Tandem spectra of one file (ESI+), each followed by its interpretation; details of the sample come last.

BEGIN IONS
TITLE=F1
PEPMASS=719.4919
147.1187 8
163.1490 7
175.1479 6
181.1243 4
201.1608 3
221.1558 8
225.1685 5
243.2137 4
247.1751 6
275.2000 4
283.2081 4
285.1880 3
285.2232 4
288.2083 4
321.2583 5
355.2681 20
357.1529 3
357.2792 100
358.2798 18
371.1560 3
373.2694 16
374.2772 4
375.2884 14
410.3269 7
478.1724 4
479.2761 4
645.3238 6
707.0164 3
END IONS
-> Likely formula C18H36O6 ([2M+Na]+, ion C36H72NaO12+). This ion alone may not settle the call. Observed at 5.6 min.
Peaks:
- 175.1479: C13H19+
- 321.2583: C24H33+
- 357.2792: C24H37O2+

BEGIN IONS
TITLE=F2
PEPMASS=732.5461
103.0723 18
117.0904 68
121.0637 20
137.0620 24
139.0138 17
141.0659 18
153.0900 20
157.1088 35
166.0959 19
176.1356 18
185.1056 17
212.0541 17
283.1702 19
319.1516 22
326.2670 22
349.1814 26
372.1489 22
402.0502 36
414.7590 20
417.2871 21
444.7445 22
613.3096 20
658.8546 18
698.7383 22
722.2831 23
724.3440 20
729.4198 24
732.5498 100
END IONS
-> Best ion formula, uncertain: C36H78NO13+. A better scan would help confirm this. Observed at 5.6 min.

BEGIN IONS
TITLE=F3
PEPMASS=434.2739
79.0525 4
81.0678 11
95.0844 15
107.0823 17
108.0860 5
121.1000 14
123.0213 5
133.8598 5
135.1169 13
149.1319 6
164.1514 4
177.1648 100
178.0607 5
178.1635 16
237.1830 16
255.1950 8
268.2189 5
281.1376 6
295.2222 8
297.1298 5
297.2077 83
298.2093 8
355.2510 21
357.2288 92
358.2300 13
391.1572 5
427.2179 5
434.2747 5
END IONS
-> Best ion formula, uncertain: C21H40NO8+. A better scan would help confirm this. Observed at 5.8 min.

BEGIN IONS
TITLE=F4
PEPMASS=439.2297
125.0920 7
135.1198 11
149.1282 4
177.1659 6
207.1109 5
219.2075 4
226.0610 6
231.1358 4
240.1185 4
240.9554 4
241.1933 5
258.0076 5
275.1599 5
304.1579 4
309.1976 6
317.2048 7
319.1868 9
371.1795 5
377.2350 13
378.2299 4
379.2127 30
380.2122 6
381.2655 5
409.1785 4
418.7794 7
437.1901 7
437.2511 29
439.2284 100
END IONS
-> Best ion formula, uncertain: C21H36NaO8+. Observed at 5.8 min.

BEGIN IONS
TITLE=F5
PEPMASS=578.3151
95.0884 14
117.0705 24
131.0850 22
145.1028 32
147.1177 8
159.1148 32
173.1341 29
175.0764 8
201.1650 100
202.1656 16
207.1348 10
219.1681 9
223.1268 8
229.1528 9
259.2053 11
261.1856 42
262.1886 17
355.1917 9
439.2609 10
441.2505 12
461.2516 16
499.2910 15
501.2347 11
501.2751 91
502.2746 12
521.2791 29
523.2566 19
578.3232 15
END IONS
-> Best ion formula, uncertain: C27H48NO12+. Observed at 5.7 min.
Peaks:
- 117.0705: C9H9+
- 131.0850: C10H11+
- 259.2053: C18H27O+
- 261.1856: C17H25O2+
- 441.2505: C26H35NO5+•
- 461.2516: C26H37O7+ (loss of CH11NO5)
- 499.2910: C26H43O9+ (loss of CH5NO3)
- 501.2347: C24H37O11+ (loss of C3H11NO)
- 502.2746: C25H42O10+•
- 521.2791: C24H43NO11+•

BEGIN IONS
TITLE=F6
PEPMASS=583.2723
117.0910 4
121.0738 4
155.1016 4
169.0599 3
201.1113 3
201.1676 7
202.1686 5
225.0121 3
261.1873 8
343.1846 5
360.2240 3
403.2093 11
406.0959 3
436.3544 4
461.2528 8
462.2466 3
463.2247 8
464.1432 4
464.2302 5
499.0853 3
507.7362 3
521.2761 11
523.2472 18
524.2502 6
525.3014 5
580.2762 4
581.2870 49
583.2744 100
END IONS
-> Best ion formula, uncertain: C27H44NaO12+. A better scan would help confirm this. Observed at 5.6 min.

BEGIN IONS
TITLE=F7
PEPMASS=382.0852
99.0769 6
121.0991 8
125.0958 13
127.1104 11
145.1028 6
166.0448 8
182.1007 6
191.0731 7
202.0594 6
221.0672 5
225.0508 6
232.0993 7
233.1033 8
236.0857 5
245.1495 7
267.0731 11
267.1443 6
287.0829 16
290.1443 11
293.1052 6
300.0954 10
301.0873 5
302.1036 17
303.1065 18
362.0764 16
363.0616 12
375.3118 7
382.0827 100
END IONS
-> Tentatively celecoxib, Cc1ccc(-c2cc(C(F)(F)F)nn2-c2ccc(S(N)(=O)=O)cc2)cc1 (C17H14F3N3O2S, [M+H]+). Observed at 5.6 min.

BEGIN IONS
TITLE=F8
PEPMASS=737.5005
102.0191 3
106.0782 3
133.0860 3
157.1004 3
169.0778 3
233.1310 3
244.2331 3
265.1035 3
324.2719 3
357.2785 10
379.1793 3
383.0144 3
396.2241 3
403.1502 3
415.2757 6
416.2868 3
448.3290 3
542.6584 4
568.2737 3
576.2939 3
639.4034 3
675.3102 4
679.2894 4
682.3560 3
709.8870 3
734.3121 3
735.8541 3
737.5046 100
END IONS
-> The ion is C36H74NaO13+. This ion alone may not settle the call. Observed at 5.6 min.

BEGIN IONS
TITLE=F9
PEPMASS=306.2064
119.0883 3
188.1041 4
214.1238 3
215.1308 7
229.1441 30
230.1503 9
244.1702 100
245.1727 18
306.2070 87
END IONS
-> Likely formula C18H27NO3 ([M+H]+, ion C18H28NO3+). A better scan would help confirm this. Observed at 5.7 min.
Peaks:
- 244.1702: C16H22NO+ (loss of C2H6O2)
- 306.2070: C18H28NO3+ (precursor)
Ranked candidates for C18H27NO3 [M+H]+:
- Droxypropine, CCC(=O)C1(c2ccccc2)CCN(CCOCCO)CC1 0.38
- other 0.62

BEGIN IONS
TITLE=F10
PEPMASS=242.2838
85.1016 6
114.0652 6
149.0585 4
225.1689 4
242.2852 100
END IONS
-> The ion is C16H36N+. Observed at 5.6 min.

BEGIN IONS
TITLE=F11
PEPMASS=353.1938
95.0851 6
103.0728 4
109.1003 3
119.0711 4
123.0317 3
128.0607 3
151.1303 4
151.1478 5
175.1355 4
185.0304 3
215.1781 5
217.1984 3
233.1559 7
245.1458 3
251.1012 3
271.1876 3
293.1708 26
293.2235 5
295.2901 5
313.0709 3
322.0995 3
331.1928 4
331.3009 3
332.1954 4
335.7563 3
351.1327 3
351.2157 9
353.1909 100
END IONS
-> Best ion formula, uncertain: C17H30NaO6+. Observed at 5.7 min.

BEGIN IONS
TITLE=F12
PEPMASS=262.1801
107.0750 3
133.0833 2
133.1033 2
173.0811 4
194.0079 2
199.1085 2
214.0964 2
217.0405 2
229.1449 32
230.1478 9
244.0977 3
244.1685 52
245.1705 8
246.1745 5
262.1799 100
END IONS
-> The ion is C16H24NO2+. A better scan would help confirm this. Observed at 5.7 min.
Peaks:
- 229.1449: C15H19NO+•
- 244.1685: C16H22NO+ (loss of H2O)
- 262.1799: C16H24NO2+ (precursor)

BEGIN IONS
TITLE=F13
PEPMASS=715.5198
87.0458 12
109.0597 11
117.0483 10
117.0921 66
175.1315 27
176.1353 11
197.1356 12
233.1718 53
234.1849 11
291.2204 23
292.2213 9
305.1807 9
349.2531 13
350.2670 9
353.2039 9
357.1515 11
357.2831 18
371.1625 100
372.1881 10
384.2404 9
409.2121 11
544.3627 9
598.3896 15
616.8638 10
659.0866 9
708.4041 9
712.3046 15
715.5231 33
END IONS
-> The ion is C36H75O13+. A better scan would help confirm this. Observed at 5.7 min.

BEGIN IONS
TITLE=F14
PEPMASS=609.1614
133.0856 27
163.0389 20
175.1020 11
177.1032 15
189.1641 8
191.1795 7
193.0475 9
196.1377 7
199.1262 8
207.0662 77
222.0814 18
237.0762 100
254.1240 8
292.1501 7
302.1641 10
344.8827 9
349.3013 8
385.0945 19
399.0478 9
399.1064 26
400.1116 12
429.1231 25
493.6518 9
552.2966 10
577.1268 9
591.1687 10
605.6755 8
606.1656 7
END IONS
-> Best ion formula, uncertain: C31H29O13+. A better scan would help confirm this. Observed at 5.8 min.

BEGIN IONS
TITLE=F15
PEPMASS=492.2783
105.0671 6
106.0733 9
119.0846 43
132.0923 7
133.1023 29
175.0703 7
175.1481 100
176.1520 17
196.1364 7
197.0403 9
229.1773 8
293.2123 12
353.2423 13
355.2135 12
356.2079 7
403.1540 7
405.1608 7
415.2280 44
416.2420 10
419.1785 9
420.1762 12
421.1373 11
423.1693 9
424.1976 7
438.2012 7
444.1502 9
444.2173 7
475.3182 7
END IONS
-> Likely formula C23H38O10 ([M+NH4]+, ion C23H42NO10+). A better scan would help confirm this. Observed at 5.6 min.
Peaks:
- 119.0846: C9H11+
- 175.1481: C13H19+
- 293.2123: C18H29O3+ (loss of C5H13NO7)
- 355.2135: C22H29NO3+•
- 356.2079: C18H30NO6+ (loss of C5H12O4)
- 416.2420: C21H36O8+•

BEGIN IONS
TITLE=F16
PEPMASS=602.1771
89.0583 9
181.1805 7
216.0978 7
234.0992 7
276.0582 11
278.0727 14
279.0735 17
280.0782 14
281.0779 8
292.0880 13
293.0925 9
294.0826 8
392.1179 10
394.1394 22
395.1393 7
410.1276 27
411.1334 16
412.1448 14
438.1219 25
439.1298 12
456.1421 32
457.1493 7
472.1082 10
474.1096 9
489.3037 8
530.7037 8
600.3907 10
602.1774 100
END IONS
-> Losses from the precursor: C12H20O10 to 278.0727. No formula scored well. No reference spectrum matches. Observed at 5.7 min.

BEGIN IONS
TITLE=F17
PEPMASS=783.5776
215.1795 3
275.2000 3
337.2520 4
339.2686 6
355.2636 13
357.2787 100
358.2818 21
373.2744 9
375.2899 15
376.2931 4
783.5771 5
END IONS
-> [M+H]+ of C48H78O8; a weak lead is CC(CCC(=O)O)C1CCC2C3C(O)CC4CC(OC(=O)CCC(C)C5CCC6C7C(O)CC8CC(O)CCC8(C)C7CC(O)C56C)CCC4(C)C3CCC12C or something close to it. Observed at 5.5 min.
Peaks:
- 337.2520: C24H33O+
- 339.2686: C24H35O+
- 355.2636: C24H35O2+
- 357.2787: C24H37O2+
- 373.2744: C24H37O3+
- 375.2899: C24H39O3+
- 783.5771: C48H79O8+ (precursor)
Ranked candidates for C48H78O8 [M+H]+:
- CC(CCC(=O)O)C1CCC2C3C(O)CC4CC(OC(=O)CCC(C)C5CCC6C7C(O)CC8CC(O)CCC8(C)C7CC(O)C56C)CCC4(C)C3CCC12C 0.38
- CC(CCC(=O)OC1CCC2(C)C(C1)CC(O)C1C2CC(O)C2(C)C(C(C)CCC(=O)O)CCC12)C1CCC2C3CCC4CC(O)CCC4(C)C3CC(O)C12C 0.10
- CC(CCC(=O)OC1CCC2(C)C(C1)CC(O)C1C2CC(O)C2(C)C(C(C)CCC(=O)O)CCC12)C1CCC2C3C(O)CC4CC(O)CCC4(C)C3CCC12C 0.07
- other 0.45

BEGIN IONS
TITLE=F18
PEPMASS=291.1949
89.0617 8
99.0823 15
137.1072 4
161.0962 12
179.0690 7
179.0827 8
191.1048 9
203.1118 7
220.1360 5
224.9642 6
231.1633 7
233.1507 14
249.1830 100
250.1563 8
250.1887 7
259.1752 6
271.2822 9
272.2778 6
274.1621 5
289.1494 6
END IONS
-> Likely formula C18H26O3 ([M+H]+, ion C18H27O3+). Observed at 5.8 min.
Peaks:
- 161.0962: C11H13O+ (loss of C7H14O2)
- 179.0690: C10H11O3+ (loss of C8H16)
- 249.1830: C16H25O2+ (loss of C2H2O)
Ranked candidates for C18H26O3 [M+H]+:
- Octinoxate, CCCCC(CC)COC(=O)C=Cc1ccc(OC)cc1 0.30
- COc1cc(C)c(OC(C)=O)c2c1C(C)CCC2C(C)C 0.06
- other 0.64

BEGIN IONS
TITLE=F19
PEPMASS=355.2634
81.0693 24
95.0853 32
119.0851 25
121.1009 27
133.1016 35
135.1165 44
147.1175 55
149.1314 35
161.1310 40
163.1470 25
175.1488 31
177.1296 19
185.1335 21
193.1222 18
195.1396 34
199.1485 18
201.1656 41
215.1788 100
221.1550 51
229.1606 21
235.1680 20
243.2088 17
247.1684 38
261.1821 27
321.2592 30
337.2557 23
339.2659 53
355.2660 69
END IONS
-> Candidate ion formulas, none certain: C24H35O2+, score 0.90. If C24H35O2+: assigned ions: 247.1684 C16H23O2+, 243.2088 C18H27+, 235.1680 C15H23O2+, 215.1788 C16H23+, 199.1485 C15H19+, 193.1222 C12H17O2+, 175.1488 C13H19+, 163.1470 C12H19+, 149.1314 C11H17+, 147.1175 C11H15+, 135.1165 C10H15+, 133.1016 C10H13+, 121.1009 C9H13+, 119.0851 C9H11+, 95.0853 C7H11+, 81.0693 C6H9+. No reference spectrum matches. Observed at 5.5 min.

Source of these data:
Organism or sample type: Homo sapiens
Acquired on: maXis impact HD
Study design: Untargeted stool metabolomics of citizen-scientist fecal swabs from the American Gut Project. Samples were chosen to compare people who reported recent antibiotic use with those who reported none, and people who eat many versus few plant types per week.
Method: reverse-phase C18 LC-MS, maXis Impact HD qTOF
Material: stool (fecal swab)
Extract: 90% ethanol-water
Dataset: American Gut Phase 1 - Metabolomics
